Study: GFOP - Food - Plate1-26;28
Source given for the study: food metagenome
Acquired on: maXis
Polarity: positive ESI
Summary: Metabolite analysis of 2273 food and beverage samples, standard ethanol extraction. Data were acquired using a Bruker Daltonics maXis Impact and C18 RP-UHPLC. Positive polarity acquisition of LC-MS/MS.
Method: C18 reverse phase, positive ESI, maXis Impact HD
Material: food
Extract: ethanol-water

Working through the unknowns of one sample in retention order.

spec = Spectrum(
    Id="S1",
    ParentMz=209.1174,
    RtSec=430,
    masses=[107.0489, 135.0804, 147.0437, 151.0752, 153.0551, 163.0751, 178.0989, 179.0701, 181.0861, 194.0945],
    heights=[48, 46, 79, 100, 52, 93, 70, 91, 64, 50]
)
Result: Ion C12H17O3+, likely [M+H]+ of C12H16O3; structure open.
Peaks: m/z 194.0945 C11H14O3+•; m/z 181.0861 C10H13O3+ (loss of C2H4); m/z 179.0701 C10H11O3+ (loss of C2H6); m/z 178.0989 C11H14O2+•; m/z 163.0751 C10H11O2+ (loss of C2H6O); m/z 153.0551 C8H9O3+ (loss of C4H8); m/z 151.0752 C9H11O2+ (loss of C3H6O); m/z 147.0437 C9H7O2+ (loss of C3H10O); m/z 135.0804 C9H11O+ (loss of C3H6O2); m/z 107.0489 C7H7O+
Candidates for C12H16O3 [M+H]+, with the chance of each: Isoelemicin, CC=Cc1cc(OC)c(OC)c(OC)c1 (42%); alpha-Asarone, CC=Cc1cc(OC)c(OC)cc1OC (17%); not listed (41%)

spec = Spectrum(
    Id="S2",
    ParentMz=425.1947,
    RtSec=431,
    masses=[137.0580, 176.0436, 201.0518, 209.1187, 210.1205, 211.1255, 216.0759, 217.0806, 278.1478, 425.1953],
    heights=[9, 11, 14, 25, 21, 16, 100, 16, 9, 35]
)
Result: Ion C23H30NaO6+, likely [M+Na]+ of C23H30O6; structure open. Likely class: Benzene and substituted derivatives. Another ion of the same compound would help confirm this.
Peaks: m/z 425.1953 C23H30NaO6+ (precursor); m/z 216.0759 C11H13NaO3+•; m/z 201.0518 C10H10NaO3+; m/z 176.0436 C8H9NaO3+•; m/z 137.0580 C6H10NaO2+

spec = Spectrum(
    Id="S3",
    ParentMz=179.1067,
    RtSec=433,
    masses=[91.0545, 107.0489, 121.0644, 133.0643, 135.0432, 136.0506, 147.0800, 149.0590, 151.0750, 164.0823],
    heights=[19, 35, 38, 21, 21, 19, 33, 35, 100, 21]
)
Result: Ion C11H15O2+, likely [M+H]+ of C11H14O2; structure open.
Peaks: m/z 164.0823 C10H12O2+•; m/z 151.0750 C9H11O2+ (loss of C2H4); m/z 149.0590 C9H9O2+ (loss of C2H6); m/z 147.0800 C10H11O+ (loss of CH4O); m/z 135.0432 C8H7O2+ (loss of C3H8); m/z 133.0643 C9H9O+ (loss of C2H6O); m/z 121.0644 C8H9O+ (loss of C3H6O); m/z 107.0489 C7H7O+ (loss of C4H8O); m/z 91.0545 C7H7+ (loss of C4H8O2)
Candidates for C11H14O2 [M+H]+, with the chance of each: Methyl isoeugenol, CC=Cc1ccc(OC)c(OC)c1 (41%); not listed (59%)

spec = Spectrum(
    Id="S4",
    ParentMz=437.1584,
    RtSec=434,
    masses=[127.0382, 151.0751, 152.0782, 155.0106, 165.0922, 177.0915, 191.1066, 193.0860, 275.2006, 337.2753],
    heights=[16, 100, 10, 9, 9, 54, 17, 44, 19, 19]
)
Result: Tentatively C=CCc1cc(OC)c(OC(C)C(OC(C)=O)c2ccc3c(c2)OCO3)c(OC)c1 (C23H26O7, [M+Na]+). Likely class: Benzene and substituted derivatives. This scan alone may not settle the call.
Peaks: m/z 193.0860 C11H13O3+; m/z 191.1066 C12H15O2+; m/z 177.0915 C11H13O2+; m/z 151.0751 C9H11O2+; m/z 127.0382 C6H7O3+
Candidates for C23H26O7 [M+Na]+, with the chance of each: C=CCc1cc(OC)c(OC(C)C(OC(C)=O)c2ccc3c(c2)OCO3)c(OC)c1 (63%); not listed (37%)

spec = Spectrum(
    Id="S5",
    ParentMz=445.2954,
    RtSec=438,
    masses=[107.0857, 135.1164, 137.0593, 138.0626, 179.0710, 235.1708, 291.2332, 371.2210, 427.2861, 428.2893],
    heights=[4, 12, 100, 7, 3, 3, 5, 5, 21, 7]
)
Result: Ion formula probably C27H41O5+. The call may need more than this one scan.
Peaks: m/z 371.2210 C23H31O4+ (loss of C4H10O); m/z 137.0593 C8H9O2+; m/z 135.1164 C10H15+; m/z 107.0857 C8H11+

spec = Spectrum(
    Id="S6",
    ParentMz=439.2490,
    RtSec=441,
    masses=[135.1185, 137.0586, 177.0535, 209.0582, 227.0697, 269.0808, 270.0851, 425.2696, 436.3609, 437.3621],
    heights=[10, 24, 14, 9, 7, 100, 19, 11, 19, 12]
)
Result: Ion formula C27H35O5+; adduct and structure open.

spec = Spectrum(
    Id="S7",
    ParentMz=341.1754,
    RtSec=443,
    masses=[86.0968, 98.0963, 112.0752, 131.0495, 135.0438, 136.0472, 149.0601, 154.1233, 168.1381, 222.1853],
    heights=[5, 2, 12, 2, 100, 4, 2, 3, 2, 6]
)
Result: Ion C21H25O4+, likely [M+H]+ of C21H24O4; structure open.
Peaks: m/z 135.0438 C8H7O2+

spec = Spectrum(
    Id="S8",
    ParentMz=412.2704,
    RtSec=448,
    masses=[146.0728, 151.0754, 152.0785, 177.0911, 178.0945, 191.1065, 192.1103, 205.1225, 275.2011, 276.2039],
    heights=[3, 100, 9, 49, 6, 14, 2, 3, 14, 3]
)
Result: [M+NH4]+ of C22H34O6; probably CCCCCC(CC(CCc1ccc(OC)c(OC)c1)OC(C)=O)OC(C)=O or a near isomer. Likely class: Fatty Acyls.
Peaks: m/z 275.2011 C18H27O2+; m/z 191.1065 C12H15O2+; m/z 177.0911 C11H13O2+; m/z 151.0754 C9H11O2+
Candidates for C22H34O6 [M+NH4]+, with the chance of each: CCCCCC(CC(CCc1ccc(OC)c(OC)c1)OC(C)=O)OC(C)=O (76%); not listed (24%)
